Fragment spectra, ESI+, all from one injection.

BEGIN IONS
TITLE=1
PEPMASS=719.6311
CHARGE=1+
719.631 999 C44H83N2O5+ (precursor)
378.301 515 C23H40NO3+
116.071 216 C5H10NO2+
437.374 70 C26H49N2O3+
95.086 58 C7H11+
81.070 53 C6H9+
109.101 36 C8H13+
263.237 31 C18H31O+
332.295 28 C22H38NO+
83.086 21 C6H11+
97.101 21 C7H13+
END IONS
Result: Best ion formula, uncertain: C44H83N2O5+. Retention 7.3 min.

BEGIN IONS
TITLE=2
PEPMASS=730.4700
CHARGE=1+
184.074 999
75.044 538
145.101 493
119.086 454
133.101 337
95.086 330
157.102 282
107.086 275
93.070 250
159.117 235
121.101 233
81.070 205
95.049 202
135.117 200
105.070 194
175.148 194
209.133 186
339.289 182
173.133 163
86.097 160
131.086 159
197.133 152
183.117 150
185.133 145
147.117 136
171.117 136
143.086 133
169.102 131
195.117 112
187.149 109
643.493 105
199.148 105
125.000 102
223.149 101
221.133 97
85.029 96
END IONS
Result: Low-mass fragments fit 173.133 C13H17+, 171.117 C13H15+, 169.102 C13H13+, 159.117 C12H15+, 157.102 C12H13+, 147.117 C11H15+, 145.101 C11H13+, 143.086 C11H11+, 135.117 C10H15+, 133.101 C10H13+, 131.086 C10H11+, 121.101 C9H13+, 119.086 C9H11+, 107.086 C8H11+, 105.070 C8H9+, 95.086 C7H11+, 93.070 C7H9+, 86.097 C5H12N+, 85.029 C4H5O2+, 81.070 C6H9+, 75.044 C3H7O2+. Ranked ion formulas (unconfirmed): C45H64NO7+, score 0.08. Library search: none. Retention 7.3 min.

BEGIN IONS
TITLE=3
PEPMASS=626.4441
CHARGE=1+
626.443 999 C35H64NO6S+ (precursor)
528.478 640 C35H62NO2+ (loss of H2O4S)
510.468 140 C32H64NOS+ (loss of C3O5)
95.086 92 C7H11+
163.148 46 C12H19+
109.101 42 C8H13+
137.132 40 C10H17+
492.456 39
123.116 39 C9H15+
191.179 37 C14H23+
81.070 33 C6H9+
160.133 33 C8H18NO2+
149.133 28 C11H17+
END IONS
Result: Best ion formula, uncertain: C35H64NO6S+. Retention 7.4 min.
Ranked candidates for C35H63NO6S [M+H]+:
CC(CCC(OS(=O)(=O)O)C(O)C(O)CN)C1CCC2(C)C1CCC1(C)C2CCC2C3(C)CCCC(C)(C)C3CCC21C (in silico): 9%
CC(CCC(O)C(O)C(CN)OS(=O)(=O)O)C1CCC2(C)C1CCC1(C)C2CCC2C3(C)CCCC(C)(C)C3CCC21C (in silico): 6%
other: 85%

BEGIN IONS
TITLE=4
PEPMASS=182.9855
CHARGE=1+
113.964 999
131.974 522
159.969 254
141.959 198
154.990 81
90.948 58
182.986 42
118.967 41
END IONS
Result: Likely inorganic or metal-containing ion. Retention 7.4 min.

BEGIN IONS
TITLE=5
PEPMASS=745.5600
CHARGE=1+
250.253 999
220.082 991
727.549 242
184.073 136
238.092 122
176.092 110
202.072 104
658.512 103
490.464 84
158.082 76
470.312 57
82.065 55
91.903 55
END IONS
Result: Losses from the precursor: H2O to 727.549. Low-mass fragments fit 82.065 C5H8N+. No confident formula. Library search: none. Retention 7.4 min.

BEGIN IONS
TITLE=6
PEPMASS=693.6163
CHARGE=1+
693.615 999 C42H81N2O5+ (precursor)
352.285 475 C21H38NO3+
116.071 223 C5H10NO2+
411.359 52 C24H47N2O3+
350.269 47 C21H36NO3+
83.086 45 C6H11+
97.101 41 C7H13+
237.221 35 C16H29O+
95.086 33 C7H11+
115.087 28 C5H11N2O+
81.070 25 C6H9+
121.101 22 C9H13+
306.280 21 C20H36NO+
END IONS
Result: Best ion formula, uncertain: C42H81N2O5+. The call may need more than this one scan. Retention 7.4 min.

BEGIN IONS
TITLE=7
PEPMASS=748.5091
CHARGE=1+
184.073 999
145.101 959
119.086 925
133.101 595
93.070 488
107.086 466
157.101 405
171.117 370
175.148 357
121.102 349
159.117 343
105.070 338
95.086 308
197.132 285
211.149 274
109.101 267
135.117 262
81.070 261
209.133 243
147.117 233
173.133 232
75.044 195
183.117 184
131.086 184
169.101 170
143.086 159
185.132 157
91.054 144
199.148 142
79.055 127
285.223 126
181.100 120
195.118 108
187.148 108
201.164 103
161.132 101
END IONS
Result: Low-mass fragments fit 173.133 C13H17+, 171.117 C13H15+, 169.101 C13H13+, 161.132 C12H17+, 159.117 C12H15+, 157.101 C12H13+, 147.117 C11H15+, 145.101 C11H13+, 143.086 C11H11+, 135.117 C10H15+, 133.101 C10H13+, 131.086 C10H11+, 121.102 C9H13+, 119.086 C9H11+, 109.101 C8H13+, 107.086 C8H11+, 105.070 C8H9+, 95.086 C7H11+, 93.070 C7H9+, 91.054 C7H7+, 81.070 C6H9+, 79.055 C6H7+, 75.044 C3H7O2+. Ranked ion formulas (unconfirmed): C39H75NO10P+, score 0.14. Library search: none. Retention 7.4 min.

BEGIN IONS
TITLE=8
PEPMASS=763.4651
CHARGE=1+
120.081 999 C8H10N+
188.144 544 C13H18N+
735.470 303 C42H63N4O7+ (loss of CO)
305.186 277 C17H25N2O3+
184.073 201
403.296 175 C24H39N2O3+
86.097 161 C5H12N+
373.249 141 C22H33N2O3+
406.332 105 C25H44NO3+
401.244 104 C23H33N2O4+
288.159 101 C17H22NO3+
256.228 87 C15H30NO2+
234.149 72 C14H20NO2+
216.139 70 C14H18NO+
499.351 67
220.098 65 C12H14NO3+
105.070 61 C8H9+
116.071 57 C5H10NO2+
588.403 56
333.180 53 C18H25N2O4+
386.270 48 C24H36NO3+
471.359 45 C29H47N2O3+
185.077 41
END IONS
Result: Ion C43H63N4O8+, likely [M+H]+ of C43H62N4O8; structure open. Likely class: Peptidomimetics. Retention 7.5 min.

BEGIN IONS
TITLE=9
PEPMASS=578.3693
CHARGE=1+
141.091 999 C8H13O2+
123.081 385 C8H11O+
95.086 144 C7H11+
281.175 74 C16H25O4+
91.905 44
END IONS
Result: Best ion formula, uncertain: C32H52NO8+. Retention 7.5 min.

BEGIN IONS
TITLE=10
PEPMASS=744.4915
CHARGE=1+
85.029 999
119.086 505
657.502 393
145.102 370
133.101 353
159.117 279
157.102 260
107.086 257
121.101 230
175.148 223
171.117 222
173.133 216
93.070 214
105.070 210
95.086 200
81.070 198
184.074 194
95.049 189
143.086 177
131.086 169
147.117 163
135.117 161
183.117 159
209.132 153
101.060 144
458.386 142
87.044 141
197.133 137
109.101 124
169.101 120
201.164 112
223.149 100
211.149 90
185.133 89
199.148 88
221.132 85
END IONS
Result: Low-mass fragments fit 173.133 C13H17+, 171.117 C13H15+, 169.101 C13H13+, 159.117 C12H15+, 157.102 C12H13+, 147.117 C11H15+, 145.102 C11H13+, 143.086 C11H11+, 135.117 C10H15+, 133.101 C10H13+, 131.086 C10H11+, 121.101 C9H13+, 119.086 C9H11+, 109.101 C8H13+, 107.086 C8H11+, 105.070 C8H9+, 95.086 C7H11+, 93.070 C7H9+, 87.044 C4H7O2+, 85.029 C4H5O2+, 81.070 C6H9+. No confident formula. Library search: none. Retention 7.6 min.

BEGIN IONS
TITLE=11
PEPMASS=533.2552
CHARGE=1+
533.255 999 C33H33N4O3+ (precursor)
515.245 800 C33H31N4O2+ (loss of H2O)
500.221 109 C32H28N4O2+•
505.262 47 C32H33N4O2+ (loss of CO)
487.251 33 C32H31N4O+ (loss of CH2O2)
END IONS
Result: Ion C33H33N4O3+, likely [M+H]+ of C33H32N4O3; structure open. Likely class: Tetrapyrroles and derivatives. Retention 7.6 min.

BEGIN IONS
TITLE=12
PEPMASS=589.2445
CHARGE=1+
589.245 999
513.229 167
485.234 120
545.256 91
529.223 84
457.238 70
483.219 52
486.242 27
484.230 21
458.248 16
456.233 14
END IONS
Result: Losses from the precursor: CO2 to 545.256, C2H4O2 to 529.223. No confident formula. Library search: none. Retention 7.7 min.

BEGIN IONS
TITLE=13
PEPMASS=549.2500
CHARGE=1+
549.250 999 C33H33N4O4+ (precursor)
521.255 350 C32H33N4O3+ (loss of CO)
476.221 328 C32H30NO3+ (loss of CH3N3O)
503.245 318 C32H31N4O2+ (loss of CH2O2)
461.196 91 C29H25N4O2+ (loss of C4H8O2)
477.266 78 C31H33N4O+ (loss of C2O3)
488.222 37
421.240 27
447.178 26
489.229 25 C31H29N4O2+ (loss of C2H4O2)
493.261 25 C31H33N4O2+ (loss of C2O2)
END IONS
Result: Ion C33H33N4O4+, likely [M+H]+ of C33H32N4O4; structure open. Likely class: Tetrapyrroles and derivatives. This scan alone may not settle the call. Retention 7.7 min.
Ranked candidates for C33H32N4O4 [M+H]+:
C=Cc1c(C)c2cc3nc4c5c6nc(cc7[nH]c(cc1[nH]2)c(C)c7CC)C(C)=C6C(=O)OC5(O)C(=O)CCC4C3C: 29%
C=CC1=C(C)c2cc3[nH]c(c4c5[nH]c(cc6nc(cc1n2)C(C)=C6CC)c(C)c5C(=O)OC4=O)C(CCC=O)C3C (in silico): 3%
other: 68%

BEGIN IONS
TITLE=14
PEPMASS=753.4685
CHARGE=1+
187.058 999 C6H12NaO5+
589.402 419 C40H54NaO2+ (loss of C6H12O5)
753.466 312 C46H66NaO7+ (precursor)
119.086 114 C9H11+
145.101 104 C11H13+
133.102 73 C10H13+
159.117 62 C12H15+
93.070 58 C7H9+
107.086 55 C8H11+
105.070 54 C8H9+
121.101 53 C9H13+
171.118 53 C13H15+
175.148 51 C13H19+
95.086 50 C7H11+
109.101 49 C8H13+
131.086 46 C10H11+
157.102 45 C12H13+
209.133 44 C16H17+
END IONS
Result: Ion C46H66NaO7+, likely [M+Na]+ of C46H66O7; structure open. Likely class: Prenol lipids. Retention 7.7 min.
Ranked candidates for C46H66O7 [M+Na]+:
Myxoxanthophyll, CC(C=CC=C(C)C=CC=C(C)C=CC(OC1OC(C)C(O)C(O)C1O)C(C)(C)O)=CC=CC=C(C)C=CC=C(C)C=CC1=C(C)CC(O)CC1(C)C: 13%
other: 87%

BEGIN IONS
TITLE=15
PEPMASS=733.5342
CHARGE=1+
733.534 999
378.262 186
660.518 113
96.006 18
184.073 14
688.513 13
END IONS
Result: Ranked ion formulas (unconfirmed): C40H74N2NaO8+, score 0.09. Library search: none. Retention 7.7 min.

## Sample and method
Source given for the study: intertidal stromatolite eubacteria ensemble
Mass spectrometer: Q Exactive
Preparation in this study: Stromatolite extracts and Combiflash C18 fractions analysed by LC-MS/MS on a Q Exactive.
Setting: intertidal pool
Material: stromatolite
Flag: 3
Dataset: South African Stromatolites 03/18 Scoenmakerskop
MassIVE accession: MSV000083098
